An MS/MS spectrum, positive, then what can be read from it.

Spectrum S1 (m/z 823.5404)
peak 638.5431 1000
peak 385.2490 731
peak 805.5085 618
peak 341.3437 236
peak 651.5388 196
peak 183.9994 185 <C7H4O6+•>
peak 311.2095 148
peak 496.3223 147
peak 497.3373 133 <C28H50O5P+>
peak 764.6063 132
peak 637.7416 102
peak 293.2661 88
peak 185.0940 76 <C13H13O+>
peak 787.6227 75
peak 479.4170 73
peak 478.4363 68
peak 367.2645 47
peak 465.2661 43
peak 483.2942 41
peak 477.3663 31
peak 386.2560 30
peak 725.8055 28
peak 403.2799 28
peak 763.5143 25
peak 269.2949 25
peak 640.4438 23
peak 747.7128 23
peak 706.6392 23
peak 495.4211 18
peak 806.4277 18
peak 639.3750 17
peak 624.6431 16
peak 267.2870 16
peak 225.0945 16
peak 421.2239 14
peak 498.3590 14
What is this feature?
Tentative composition C46H80O10P+. (p = 0.58). Retention time: 46.4 min.

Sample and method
Sample origin: Mus musculus
Strain: C57BL/6J
Method: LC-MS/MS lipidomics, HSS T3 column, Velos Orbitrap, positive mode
Material: lung
Title: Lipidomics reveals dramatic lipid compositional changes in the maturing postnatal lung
Tags: lipidomics, metabolomics, lung, development, proteomics
